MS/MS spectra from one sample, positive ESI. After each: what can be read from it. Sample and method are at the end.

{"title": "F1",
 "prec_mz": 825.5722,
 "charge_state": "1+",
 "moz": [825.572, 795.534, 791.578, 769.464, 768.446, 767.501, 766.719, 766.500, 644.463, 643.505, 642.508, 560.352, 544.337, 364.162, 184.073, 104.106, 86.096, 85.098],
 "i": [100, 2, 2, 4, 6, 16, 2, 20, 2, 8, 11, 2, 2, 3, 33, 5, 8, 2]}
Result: Best ion formula, uncertain: C43H83N2NaO9P+. This scan alone may not settle the call. (p = 0.73). Eluted at 6.9 min.
Annotated peaks: m/z 86.096 C5H12N+; m/z 766.500 C40H74NNaO9P+ (loss of C3H9N); m/z 825.572 C43H83N2NaO9P+ (precursor)

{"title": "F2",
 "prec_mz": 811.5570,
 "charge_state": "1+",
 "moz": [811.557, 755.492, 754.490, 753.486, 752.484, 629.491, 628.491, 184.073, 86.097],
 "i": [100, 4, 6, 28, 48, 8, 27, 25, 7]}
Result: Best ion formula, uncertain: C42H81N2NaO9P+. (p = 0.61). Eluted at 6.9 min.
Annotated peaks: m/z 86.097 C5H12N+; m/z 752.484 C39H72NNaO9P+ (loss of C3H9N); m/z 811.557 C42H81N2NaO9P+ (precursor)

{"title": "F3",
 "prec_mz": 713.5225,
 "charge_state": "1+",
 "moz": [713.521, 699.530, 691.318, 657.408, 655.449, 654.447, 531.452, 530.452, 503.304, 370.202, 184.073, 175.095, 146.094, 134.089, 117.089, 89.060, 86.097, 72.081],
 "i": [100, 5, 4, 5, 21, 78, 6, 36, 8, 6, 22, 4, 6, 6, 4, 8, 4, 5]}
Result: Tentatively the lipid SM 32:1;O3 (C37H75N2O7P, [M+Na]+). This scan alone may not settle the call. (p = 0.65). Eluted at 7.0 min.
Annotated peaks: m/z 72.081 C4H10N+; m/z 86.097 C5H12N+; m/z 146.094 C8H13NNa+; m/z 530.452 C32H61NNaO3+; m/z 654.447 C34H66NNaO7P+ (loss of C3H9N); m/z 713.521 C37H75N2NaO7P+ (precursor)

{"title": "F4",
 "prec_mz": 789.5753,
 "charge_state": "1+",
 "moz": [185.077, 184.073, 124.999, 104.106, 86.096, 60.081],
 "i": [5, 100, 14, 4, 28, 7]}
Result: Best ion formula, uncertain: C42H82N2O9P+. This scan alone may not settle the call. (p = 0.80). Eluted at 7.0 min.
Annotated peaks: m/z 60.081 C3H10N+; m/z 86.096 C5H12N+; m/z 104.106 C5H14NO+; m/z 124.999 C2H6O4P+

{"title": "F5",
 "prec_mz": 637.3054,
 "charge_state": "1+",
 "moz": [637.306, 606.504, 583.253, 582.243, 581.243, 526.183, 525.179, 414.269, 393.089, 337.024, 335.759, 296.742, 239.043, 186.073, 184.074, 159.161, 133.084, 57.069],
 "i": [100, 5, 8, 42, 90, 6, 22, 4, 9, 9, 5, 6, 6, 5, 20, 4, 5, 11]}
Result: Neutral losses: C4H8 to 581.243. Small ions: 57.069 C4H9+. No confident formula. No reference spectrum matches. Eluted at 7.0 min.

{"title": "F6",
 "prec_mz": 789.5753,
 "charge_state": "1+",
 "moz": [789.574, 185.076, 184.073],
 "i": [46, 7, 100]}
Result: Best ion formula, uncertain: C42H82N2O9P+. (p = 0.82). Eluted at 7.0 min.

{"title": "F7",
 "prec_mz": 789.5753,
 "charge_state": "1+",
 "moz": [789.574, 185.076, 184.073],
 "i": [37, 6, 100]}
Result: Best ion formula, uncertain: C42H82N2O9P+. (p = 0.82). Eluted at 7.0 min.

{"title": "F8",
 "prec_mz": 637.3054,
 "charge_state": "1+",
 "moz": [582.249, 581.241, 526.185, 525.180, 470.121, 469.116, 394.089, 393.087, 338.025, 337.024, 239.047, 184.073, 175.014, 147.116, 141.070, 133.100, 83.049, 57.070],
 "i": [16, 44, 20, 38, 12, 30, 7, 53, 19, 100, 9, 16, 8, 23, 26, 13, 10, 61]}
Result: C33H51O8P2+; most likely C33H50O8P2 as [M+H]+. No structure assigned. (p = 0.76). Eluted at 7.1 min.
Ranked candidates for C33H50O8P2 [M+H]+: CC(C)(C)c1ccc(OP2(=O)OCC3(CO2)COP(=O)(Oc2ccc(C(C)(C)C)cc2C(C)(C)C)OC3)c(C(C)(C)C)c1 0.48; something else 0.52
Annotated peaks: m/z 57.070 C4H9+; m/z 83.049 C5H7O+; m/z 133.100 C10H13+; m/z 141.070 C11H9+; m/z 147.116 C11H15+; m/z 239.047 C11H12O4P+; m/z 337.024 C11H15O8P2+; m/z 393.087 C15H23O8P2+; m/z 469.116 C21H27O8P2+; m/z 525.180 C25H35O8P2+; m/z 526.185 C25H36O8P2+•; m/z 581.241 C29H43O8P2+ (loss of C4H8); m/z 582.249 C29H44O8P2+•

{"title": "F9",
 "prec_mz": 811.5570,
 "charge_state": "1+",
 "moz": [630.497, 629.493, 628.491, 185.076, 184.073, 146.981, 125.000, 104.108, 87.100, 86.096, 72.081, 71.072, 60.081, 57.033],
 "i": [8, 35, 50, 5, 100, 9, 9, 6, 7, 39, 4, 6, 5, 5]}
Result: Best ion formula, uncertain: C42H81N2NaO9P+. (p = 0.61). Eluted at 7.1 min.
Annotated peaks: m/z 57.033 C3H5O+; m/z 60.081 C3H10N+; m/z 72.081 C4H10N+; m/z 86.096 C5H12N+; m/z 146.981 C2H5NaO4P+

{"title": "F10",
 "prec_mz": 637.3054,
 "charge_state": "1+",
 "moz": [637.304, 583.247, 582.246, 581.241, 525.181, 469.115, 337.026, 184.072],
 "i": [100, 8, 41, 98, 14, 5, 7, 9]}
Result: Best ion formula, uncertain: C23H46N6NaO13+. This scan alone may not settle the call. (p = 0.79). Eluted at 7.1 min.
Annotated peaks: m/z 469.115 C11H22N6NaO13+; m/z 581.241 C19H38N6NaO13+ (loss of C4H8); m/z 637.304 C23H46N6NaO13+ (precursor)

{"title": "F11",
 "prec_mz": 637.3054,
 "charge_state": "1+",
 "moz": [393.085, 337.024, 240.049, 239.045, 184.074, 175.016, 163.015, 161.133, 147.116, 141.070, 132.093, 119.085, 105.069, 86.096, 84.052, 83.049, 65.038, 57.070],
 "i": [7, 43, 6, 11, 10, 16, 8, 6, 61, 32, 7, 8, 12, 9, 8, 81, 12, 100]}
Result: [M+Na]+ of C23H46N6O13; a weak lead is Neomycin, NCC1OC(OC2C(CO)OC(OC3C(O)C(N)CC(N)C3OC3OC(CN)C(O)C(O)C3N)C2O)C(N)C(O)C1O or something close to it. This scan alone may not settle the call. (p = 0.59). Eluted at 7.1 min.
Ranked candidates for C23H46N6O13 [M+Na]+: Neomycin, NCC1OC(OC2C(CO)OC(OC3C(O)C(N)CC(N)C3OC3OC(CN)C(O)C(O)C3N)C2O)C(N)C(O)C1O 0.34; NCC1OC(OC2C(CO)OC(OC3C(O)C(N)CC(N)C3OC3OC(CN)C(O)C(O)C3N)C2O)C(N)(O)CC1O 0.03; something else 0.63
Annotated peaks: m/z 57.070 C4H9+; m/z 65.038 C5H5+; m/z 83.049 C5H7O+; m/z 86.096 C5H12N+; m/z 105.069 C8H9+; m/z 119.085 C9H11+; m/z 141.070 C11H9+; m/z 147.116 C11H15+; m/z 239.045 C13H7N2O3+

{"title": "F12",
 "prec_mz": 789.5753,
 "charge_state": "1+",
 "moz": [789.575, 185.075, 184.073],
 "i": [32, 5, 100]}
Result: Best ion formula, uncertain: C42H82N2O9P+. (p = 0.82). Eluted at 7.1 min.

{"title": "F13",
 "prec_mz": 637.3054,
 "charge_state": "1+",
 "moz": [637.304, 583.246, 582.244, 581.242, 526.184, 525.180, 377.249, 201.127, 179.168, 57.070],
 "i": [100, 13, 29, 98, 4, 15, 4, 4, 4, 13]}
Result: Best ion formula, uncertain: C23H46N6NaO13+. This scan alone may not settle the call. (p = 0.80). Eluted at 7.1 min.
Annotated peaks: m/z 57.070 C4H9+; m/z 201.127 C14H17O+; m/z 581.242 C19H38N6NaO13+ (loss of C4H8); m/z 637.304 C23H46N6NaO13+ (precursor)

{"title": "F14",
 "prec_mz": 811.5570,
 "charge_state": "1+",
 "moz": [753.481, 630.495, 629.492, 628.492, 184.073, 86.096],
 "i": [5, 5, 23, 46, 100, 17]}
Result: Best ion formula, uncertain: C42H81N2NaO9P+. (p = 0.61). Eluted at 7.1 min.
Annotated peaks: m/z 86.096 C5H12N+; m/z 753.481 C38H71N2NaO9P+ (loss of C4H10)

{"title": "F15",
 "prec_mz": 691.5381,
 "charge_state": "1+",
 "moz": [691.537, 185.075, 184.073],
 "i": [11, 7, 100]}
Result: C37H76N2O7P+; most likely C37H75N2O7P as [M+H]+. No structure assigned. (p = 0.78). Eluted at 7.1 min.

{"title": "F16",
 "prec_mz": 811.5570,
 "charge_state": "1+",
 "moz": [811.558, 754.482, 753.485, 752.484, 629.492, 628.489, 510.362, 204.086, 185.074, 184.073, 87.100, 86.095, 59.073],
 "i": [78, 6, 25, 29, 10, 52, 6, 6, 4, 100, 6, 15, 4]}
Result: Best ion formula, uncertain: C42H81N2NaO9P+. (p = 0.61). Eluted at 7.1 min.
Annotated peaks: m/z 86.095 C5H12N+; m/z 204.086 C8H14NO5+; m/z 752.484 C39H72NNaO9P+ (loss of C3H9N); m/z 811.558 C42H81N2NaO9P+ (precursor)

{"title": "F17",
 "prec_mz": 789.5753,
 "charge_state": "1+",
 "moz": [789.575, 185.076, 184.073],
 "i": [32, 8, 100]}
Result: Best ion formula, uncertain: C42H82N2O9P+. (p = 0.82). Eluted at 7.2 min.

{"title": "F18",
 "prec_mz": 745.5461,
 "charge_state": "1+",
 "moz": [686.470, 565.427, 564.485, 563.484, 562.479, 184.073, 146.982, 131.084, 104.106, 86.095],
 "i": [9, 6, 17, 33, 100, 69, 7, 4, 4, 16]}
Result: Best ion formula, uncertain: C38H79N2NaO8P+. Likely class: Glycerophospholipids. Another ion of the same compound would help confirm this. (p = 0.86). Eluted at 7.2 min.
Annotated peaks: m/z 86.095 C5H12N+; m/z 146.982 C2H5NaO4P+; m/z 686.470 C35H70NNaO8P+ (loss of C3H9N)

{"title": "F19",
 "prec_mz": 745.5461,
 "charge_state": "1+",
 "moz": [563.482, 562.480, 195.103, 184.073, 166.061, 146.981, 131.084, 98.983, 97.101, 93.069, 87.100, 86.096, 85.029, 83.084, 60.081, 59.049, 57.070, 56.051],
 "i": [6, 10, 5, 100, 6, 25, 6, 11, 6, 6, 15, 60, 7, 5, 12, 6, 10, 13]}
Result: Best ion formula, uncertain: C38H79N2NaO8P+. Another ion of the same compound would help confirm this. (p = 0.86). Eluted at 7.2 min.
Annotated peaks: m/z 57.070 C4H9+; m/z 59.049 C3H7O+; m/z 60.081 C3H10N+; m/z 85.029 C4H5O2+; m/z 86.096 C5H12N+; m/z 93.069 C7H9+; m/z 97.101 C7H13+

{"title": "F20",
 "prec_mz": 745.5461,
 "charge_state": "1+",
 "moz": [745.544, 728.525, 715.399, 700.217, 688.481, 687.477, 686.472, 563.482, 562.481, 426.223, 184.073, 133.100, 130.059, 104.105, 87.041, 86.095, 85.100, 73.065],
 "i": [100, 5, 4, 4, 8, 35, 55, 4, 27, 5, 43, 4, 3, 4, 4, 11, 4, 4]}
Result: Best ion formula, uncertain: C38H79N2NaO8P+. Likely class: Glycerophospholipids. Another ion of the same compound would help confirm this. (p = 0.89). Eluted at 7.2 min.
Annotated peaks: m/z 73.065 C4H9O+; m/z 85.100 C6H13+; m/z 133.100 C10H13+; m/z 686.472 C35H70NNaO8P+ (loss of C3H9N); m/z 745.544 C38H79N2NaO8P+ (precursor)

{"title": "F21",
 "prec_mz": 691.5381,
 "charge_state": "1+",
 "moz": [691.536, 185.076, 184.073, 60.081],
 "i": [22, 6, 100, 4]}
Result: Probably SM 32:1;O3, C37H75N2O7P, as [M+H]+. (p = 0.71). Eluted at 7.2 min.
Annotated peaks: m/z 60.081 C3H10N+; m/z 691.536 C37H76N2O7P+ (precursor)

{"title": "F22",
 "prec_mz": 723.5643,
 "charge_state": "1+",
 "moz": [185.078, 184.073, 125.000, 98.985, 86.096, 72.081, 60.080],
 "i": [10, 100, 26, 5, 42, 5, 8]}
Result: Best ion formula, uncertain: C38H80N2O8P+. Likely class: Glycerophospholipids. This scan alone may not settle the call. (p = 0.90). Eluted at 7.2 min.
Annotated peaks: m/z 72.081 C4H10N+; m/z 86.096 C5H12N+; m/z 98.985 H4O4P+; m/z 125.000 C2H6O4P+

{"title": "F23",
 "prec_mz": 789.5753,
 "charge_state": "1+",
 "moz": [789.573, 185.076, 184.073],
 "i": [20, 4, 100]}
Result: Best ion formula, uncertain: C42H82N2O9P+. (p = 0.78). Eluted at 7.2 min.

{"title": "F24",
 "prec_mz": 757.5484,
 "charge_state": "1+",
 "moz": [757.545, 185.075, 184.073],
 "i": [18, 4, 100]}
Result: Best ion formula, uncertain: C41H78N2O8P+. This scan alone may not settle the call. (p = 0.71). Eluted at 7.3 min.

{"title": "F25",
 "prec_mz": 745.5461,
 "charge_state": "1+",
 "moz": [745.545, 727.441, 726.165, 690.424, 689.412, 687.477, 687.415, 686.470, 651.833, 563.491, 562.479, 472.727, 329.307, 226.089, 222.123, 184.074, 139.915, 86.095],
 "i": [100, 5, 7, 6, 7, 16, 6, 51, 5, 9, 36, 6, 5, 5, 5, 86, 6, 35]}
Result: Best ion formula, uncertain: C38H79N2NaO8P+. Another ion of the same compound would help confirm this. (p = 0.90). Eluted at 7.3 min.
Annotated peaks: m/z 562.479 C33H65NNaO4+; m/z 686.470 C35H70NNaO8P+ (loss of C3H9N); m/z 745.545 C38H79N2NaO8P+ (precursor)

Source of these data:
Sample origin: Tunicata
MS platform: 6545 Q-TOF LC/MS
Study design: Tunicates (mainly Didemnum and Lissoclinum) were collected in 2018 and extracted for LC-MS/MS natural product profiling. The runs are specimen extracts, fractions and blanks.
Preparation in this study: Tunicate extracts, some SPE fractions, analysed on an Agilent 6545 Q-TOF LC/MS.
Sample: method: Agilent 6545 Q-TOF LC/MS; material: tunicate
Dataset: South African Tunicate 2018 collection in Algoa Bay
